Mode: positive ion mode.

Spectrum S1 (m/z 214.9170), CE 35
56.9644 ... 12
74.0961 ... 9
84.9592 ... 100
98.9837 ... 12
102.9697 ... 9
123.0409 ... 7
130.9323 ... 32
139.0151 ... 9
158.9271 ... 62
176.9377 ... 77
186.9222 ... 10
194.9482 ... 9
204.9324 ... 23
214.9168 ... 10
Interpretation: Likely inorganic or metal-containing ion. Elutes at 13.8 min.

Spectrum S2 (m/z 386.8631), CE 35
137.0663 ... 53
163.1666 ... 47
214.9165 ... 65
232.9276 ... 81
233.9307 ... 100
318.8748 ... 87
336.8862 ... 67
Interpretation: Likely inorganic or metal-containing ion. Elutes at 13.8 min.

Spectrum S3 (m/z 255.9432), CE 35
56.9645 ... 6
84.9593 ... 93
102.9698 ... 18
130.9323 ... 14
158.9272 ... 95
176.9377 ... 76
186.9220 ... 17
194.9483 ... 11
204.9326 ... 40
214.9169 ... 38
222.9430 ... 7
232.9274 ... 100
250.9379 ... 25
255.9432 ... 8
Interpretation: Likely inorganic or metal-containing ion. Elutes at 13.8 min.

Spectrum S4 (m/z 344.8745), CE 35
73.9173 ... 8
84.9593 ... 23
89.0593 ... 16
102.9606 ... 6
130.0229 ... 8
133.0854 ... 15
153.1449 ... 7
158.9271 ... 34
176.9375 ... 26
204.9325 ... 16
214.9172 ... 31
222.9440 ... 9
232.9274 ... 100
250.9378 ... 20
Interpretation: Likely inorganic or metal-containing ion. Elutes at 13.8 min.

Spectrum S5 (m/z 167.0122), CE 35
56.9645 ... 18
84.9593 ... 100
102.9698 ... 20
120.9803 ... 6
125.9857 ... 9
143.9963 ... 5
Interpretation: Likely inorganic or metal-containing ion. Elutes at 13.8 min.

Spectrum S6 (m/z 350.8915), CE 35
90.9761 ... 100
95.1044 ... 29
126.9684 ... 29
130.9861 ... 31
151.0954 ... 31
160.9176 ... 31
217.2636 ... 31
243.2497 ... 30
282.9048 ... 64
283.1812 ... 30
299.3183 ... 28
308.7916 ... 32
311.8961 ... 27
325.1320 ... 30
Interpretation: Likely inorganic or metal-containing ion. A better scan would help confirm this. Elutes at 13.8 min.

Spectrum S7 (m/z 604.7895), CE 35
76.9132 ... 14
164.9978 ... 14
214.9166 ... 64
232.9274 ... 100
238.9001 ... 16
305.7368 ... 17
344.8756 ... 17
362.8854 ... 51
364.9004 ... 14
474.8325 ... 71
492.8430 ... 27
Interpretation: Likely inorganic or metal-containing ion. Elutes at 13.8 min.

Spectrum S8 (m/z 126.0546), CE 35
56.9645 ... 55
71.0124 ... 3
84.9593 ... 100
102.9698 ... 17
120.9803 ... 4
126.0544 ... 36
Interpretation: Composition C6H8NO2+; not identified further. A better scan would help confirm this. Some main peaks are unassigned, so the spectrum may be mixed. The spectrum may be mixed. Elutes at 13.8 min.

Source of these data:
Sample origin: Homo sapiens
Acquired on: Obitrap ID-X Tribrid
Method: HILIC, positive ESI, metabolomics
Decomposition stage: Fresh
Time: 2-10 days (fresh, pre-placement)
Material: tibial bone
Clinical group: deceased body donor
Title: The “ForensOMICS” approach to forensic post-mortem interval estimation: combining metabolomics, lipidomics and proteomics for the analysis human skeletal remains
